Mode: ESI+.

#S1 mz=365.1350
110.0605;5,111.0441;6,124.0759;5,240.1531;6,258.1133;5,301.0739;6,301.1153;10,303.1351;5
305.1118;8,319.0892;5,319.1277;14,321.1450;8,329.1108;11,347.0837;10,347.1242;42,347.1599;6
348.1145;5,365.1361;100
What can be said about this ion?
Neutral losses: H2O to 347.1242, CO2 to 321.1450. Low-mass fragments fit 124.0759 C7H10NO+, 111.0441 C6H7O2+, 110.0605 C6H8NO+. tR 1.8 min.

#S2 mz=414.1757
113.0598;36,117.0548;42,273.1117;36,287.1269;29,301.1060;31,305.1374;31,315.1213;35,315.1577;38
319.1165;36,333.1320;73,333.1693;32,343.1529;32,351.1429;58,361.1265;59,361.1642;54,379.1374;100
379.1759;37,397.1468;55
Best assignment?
Likely formula C19H24O9 ([M+NH4]+, ion C19H28NO9+). tR 5.2 min.

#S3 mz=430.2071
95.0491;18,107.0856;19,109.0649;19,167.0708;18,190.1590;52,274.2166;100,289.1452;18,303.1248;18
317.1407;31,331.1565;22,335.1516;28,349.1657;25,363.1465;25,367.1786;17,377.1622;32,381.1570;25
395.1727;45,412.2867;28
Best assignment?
The ion is C20H32NO9+. This scan alone may not settle the call. tR 6.1 min.

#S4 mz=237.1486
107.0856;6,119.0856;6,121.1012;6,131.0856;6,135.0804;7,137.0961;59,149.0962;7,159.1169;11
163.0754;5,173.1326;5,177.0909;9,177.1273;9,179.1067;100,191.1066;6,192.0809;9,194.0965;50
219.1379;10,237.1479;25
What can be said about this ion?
Likely formula C14H20O3 ([M+H]+, ion C14H21O3+). tR 7.0 min.
Annotated peaks: 237.1479 = C14H21O3+ precursor; 219.1379 = C14H19O2+; 191.1066 = C12H15O2+; 179.1067 = C11H15O2+; 177.1273 = C12H17O+; 177.0909 = C11H13O2+; 173.1326 = C13H17+; 163.0754 = C10H11O2+; 159.1169 = C12H15+; 149.0962 = C10H13O+; 137.0961 = C9H13O+; 135.0804 = C9H11O+; 131.0856 = C10H11+; 121.1012 = C9H13+; 119.0856 = C9H11+; 107.0856 = C8H11+
Ranked candidates for C14H20O3 [M+H]+: CC(=O)C=C(C)C12OOC(C=C1C)CC2(C)C: 39%; CC(=O)C=C(C)C12OC1(C)C1OC1CC2(C)C: 7%; CC(=O)C=CC12OC1(C)C1(CCC2(C)C)CO1: 5%; none of these: 49%

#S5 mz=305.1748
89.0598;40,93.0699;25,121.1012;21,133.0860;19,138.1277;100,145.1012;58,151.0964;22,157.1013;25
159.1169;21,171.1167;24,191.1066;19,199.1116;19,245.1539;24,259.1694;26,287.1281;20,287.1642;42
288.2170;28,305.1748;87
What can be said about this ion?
The ion is C18H25O4+. tR 7.1 min.
Annotated peaks: 305.1748 = C18H25O4+ precursor; 287.1642 = C18H23O3+; 259.1694 = C17H23O2+; 245.1539 = C16H21O2+; 199.1116 = C14H15O+; 191.1066 = C12H15O2+; 171.1167 = C13H15+; 159.1169 = C12H15+; 157.1013 = C12H13+; 151.0964 = C6H15O4+; 145.1012 = C11H13+; 121.1012 = C9H13+; 93.0699 = C7H9+

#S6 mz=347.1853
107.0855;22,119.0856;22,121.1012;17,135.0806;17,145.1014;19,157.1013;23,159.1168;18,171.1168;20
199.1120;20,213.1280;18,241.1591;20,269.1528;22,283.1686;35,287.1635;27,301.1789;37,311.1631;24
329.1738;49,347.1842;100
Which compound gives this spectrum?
The ion is C20H27O5+. tR 7.8 min.
Annotated peaks: 347.1842 = C20H27O5+ precursor; 287.1635 = C18H23O3+; 283.1686 = C19H23O2+; 269.1528 = C18H21O2+; 241.1591 = C17H21O+; 213.1280 = C15H17O+; 199.1120 = C14H15O+; 171.1168 = C13H15+; 159.1168 = C12H15+; 157.1013 = C12H13+; 145.1014 = C11H13+; 135.0806 = C9H11O+; 121.1012 = C9H13+; 119.0856 = C9H11+; 107.0855 = C8H11+

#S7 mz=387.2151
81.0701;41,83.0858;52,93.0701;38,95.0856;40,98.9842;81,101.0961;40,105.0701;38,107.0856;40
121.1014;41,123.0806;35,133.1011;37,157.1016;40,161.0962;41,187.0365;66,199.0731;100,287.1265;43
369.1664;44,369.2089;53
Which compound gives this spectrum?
Likely formula C16H35O8P ([M+H]+, ion C16H36O8P+). Class: Organic phosphoric acids and derivatives. tR 8.3 min.
Annotated peaks: 287.1265 = C10H24O7P+; 199.0731 = C6H16O5P+; 187.0365 = C4H12O6P+; 161.0962 = C11H13O+; 157.1016 = C12H13+; 133.1011 = C10H13+; 123.0806 = C8H11O+; 121.1014 = C9H13+; 107.0856 = C8H11+; 105.0701 = C8H9+; 101.0961 = C6H13O+; 98.9842 = H4O4P+; 95.0856 = C7H11+; 93.0701 = C7H9+; 83.0858 = C6H11+; 81.0701 = C6H9+
Ranked candidates for C16H35O8P [M+H]+: CCCCOCCOP(=O)(OCCOCCO)OCCOCCCC (in silico): 15%; none of these: 85%

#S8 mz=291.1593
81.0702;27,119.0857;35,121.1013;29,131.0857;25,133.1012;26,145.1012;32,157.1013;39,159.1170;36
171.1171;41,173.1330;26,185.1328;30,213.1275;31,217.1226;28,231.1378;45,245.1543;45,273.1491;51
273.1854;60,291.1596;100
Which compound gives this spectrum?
The ion is C17H23O4+. tR 8.6 min.
Annotated peaks: 291.1596 = C17H23O4+ precursor; 273.1491 = C17H21O3+; 245.1543 = C16H21O2+; 231.1378 = C15H19O2+; 217.1226 = C14H17O2+; 213.1275 = C15H17O+; 185.1328 = C14H17+; 173.1330 = C13H17+; 171.1171 = C13H15+; 159.1170 = C12H15+; 157.1013 = C12H13+; 145.1012 = C11H13+; 133.1012 = C10H13+; 131.0857 = C10H11+; 121.1013 = C9H13+; 119.0857 = C9H11+; 81.0702 = C6H9+

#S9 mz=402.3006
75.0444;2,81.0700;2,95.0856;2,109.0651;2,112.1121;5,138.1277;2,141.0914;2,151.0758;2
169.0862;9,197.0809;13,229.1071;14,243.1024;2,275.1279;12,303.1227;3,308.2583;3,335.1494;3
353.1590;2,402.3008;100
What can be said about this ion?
Low-mass fragments fit 169.0862 C9H13O3+, 151.0758 C9H11O2+, 141.0914 C8H13O2+, 138.1277 C9H16N+, 112.1121 C7H14N+, 109.0651 C7H9O+, 95.0856 C7H11+, 81.0700 C6H9+, 75.0444 C3H7O2+. tR 9.2 min.

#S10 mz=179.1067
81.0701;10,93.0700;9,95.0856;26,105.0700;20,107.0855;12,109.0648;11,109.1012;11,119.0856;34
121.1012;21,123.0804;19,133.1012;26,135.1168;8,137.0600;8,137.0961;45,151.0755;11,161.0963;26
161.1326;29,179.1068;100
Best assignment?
Likely formula C11H14O2 ([M+H]+, ion C11H15O2+). Class: Organooxygen compounds. tR 9.4 min.
Annotated peaks: 179.1068 = C11H15O2+ precursor; 161.0963 = C11H13O+; 151.0755 = C9H11O2+; 137.0961 = C9H13O+; 137.0600 = C8H9O2+; 135.1168 = C10H15+; 133.1012 = C10H13+; 123.0804 = C8H11O+; 121.1012 = C9H13+; 119.0856 = C9H11+; 109.1012 = C8H13+; 109.0648 = C7H9O+; 107.0855 = C8H11+; 105.0700 = C8H9+; 95.0856 = C7H11+; 93.0700 = C7H9+; 81.0701 = C6H9+
Ranked candidates for C11H14O2 [M+H]+: 3-acetyl-2,4,4-trimethylcyclohexa-2,5-dien-1-one, CC(=O)C1=C(C)C(=O)C=CC1(C)C: 16%; 2,6-dimethyl-6-(2-oxopropyl)cyclohexa-2,4-dien-1-one, CC(=O)CC1(C)C=CC=C(C)C1=O: 10%; 5-acetyl-4,6,6-trimethylcyclohexa-2,4-dien-1-one, CC(=O)C1=C(C)C=CC(=O)C1(C)C: 7%; none of these: 67%

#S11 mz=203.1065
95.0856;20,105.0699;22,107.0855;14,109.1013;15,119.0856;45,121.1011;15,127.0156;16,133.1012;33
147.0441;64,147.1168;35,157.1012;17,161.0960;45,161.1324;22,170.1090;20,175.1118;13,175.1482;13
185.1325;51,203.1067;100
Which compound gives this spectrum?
The ion is C13H15O2+. This scan alone may not settle the call. tR 10.8 min.
Annotated peaks: 203.1067 = C13H15O2+ precursor; 175.1118 = C12H15O+; 161.0960 = C11H13O+; 157.1012 = C12H13+; 147.1168 = C11H15+; 147.0441 = C9H7O2+; 133.1012 = C10H13+; 121.1011 = C9H13+; 119.0856 = C9H11+; 107.0855 = C8H11+; 105.0699 = C8H9+; 95.0856 = C7H11+

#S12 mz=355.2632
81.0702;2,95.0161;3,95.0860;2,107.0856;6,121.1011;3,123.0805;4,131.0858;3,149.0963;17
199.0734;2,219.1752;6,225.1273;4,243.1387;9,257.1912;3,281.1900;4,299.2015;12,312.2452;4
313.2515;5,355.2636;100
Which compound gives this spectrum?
Likely formula C24H34O2 ([M+H]+, ion C24H35O2+). tR 11.7 min.
Annotated peaks: 355.2636 = C24H35O2+ precursor; 312.2452 = C22H32O+•; 299.2015 = C20H27O2+; 281.1900 = C20H25O+; 243.1387 = C16H19O2+; 225.1273 = C16H17O+; 219.1752 = C15H23O+; 149.0963 = C10H13O+; 131.0858 = C10H11+; 123.0805 = C8H11O+; 121.1011 = C9H13+; 107.0856 = C8H11+; 95.0860 = C7H11+; 81.0702 = C6H9+

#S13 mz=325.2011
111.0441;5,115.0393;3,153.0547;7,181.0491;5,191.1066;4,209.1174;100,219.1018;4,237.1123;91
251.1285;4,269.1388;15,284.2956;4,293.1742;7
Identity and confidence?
Likely formula C18H28O5 ([M+H]+, ion C18H29O5+). tR 11.7 min.
Annotated peaks: 293.1742 = C17H25O4+; 269.1388 = C14H21O5+; 237.1123 = C13H17O4+; 209.1174 = C12H17O3+; 191.1066 = C12H15O2+; 181.0491 = C9H9O4+; 153.0547 = C8H9O3+; 111.0441 = C6H7O2+

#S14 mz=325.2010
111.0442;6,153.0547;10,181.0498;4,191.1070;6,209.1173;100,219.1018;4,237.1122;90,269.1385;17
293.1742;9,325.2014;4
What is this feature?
Likely formula C18H28O5 ([M+H]+, ion C18H29O5+). tR 12.1 min.
Annotated peaks: 325.2014 = C18H29O5+ precursor; 293.1742 = C17H25O4+; 269.1385 = C14H21O5+; 237.1122 = C13H17O4+; 209.1173 = C12H17O3+; 191.1070 = C12H15O2+; 153.0547 = C8H9O3+; 111.0442 = C6H7O2+

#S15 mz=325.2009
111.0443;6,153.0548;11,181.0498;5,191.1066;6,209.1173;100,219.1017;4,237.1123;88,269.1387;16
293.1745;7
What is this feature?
Likely formula C18H28O5 ([M+H]+, ion C18H29O5+). tR 13.3 min.
Annotated peaks: 293.1745 = C17H25O4+; 269.1387 = C14H21O5+; 237.1123 = C13H17O4+; 209.1173 = C12H17O3+; 191.1066 = C12H15O2+; 181.0498 = C9H9O4+; 153.0548 = C8H9O3+; 111.0443 = C6H7O2+

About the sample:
Source given for the study: environmental samples
MS platform: Q Exactive
Study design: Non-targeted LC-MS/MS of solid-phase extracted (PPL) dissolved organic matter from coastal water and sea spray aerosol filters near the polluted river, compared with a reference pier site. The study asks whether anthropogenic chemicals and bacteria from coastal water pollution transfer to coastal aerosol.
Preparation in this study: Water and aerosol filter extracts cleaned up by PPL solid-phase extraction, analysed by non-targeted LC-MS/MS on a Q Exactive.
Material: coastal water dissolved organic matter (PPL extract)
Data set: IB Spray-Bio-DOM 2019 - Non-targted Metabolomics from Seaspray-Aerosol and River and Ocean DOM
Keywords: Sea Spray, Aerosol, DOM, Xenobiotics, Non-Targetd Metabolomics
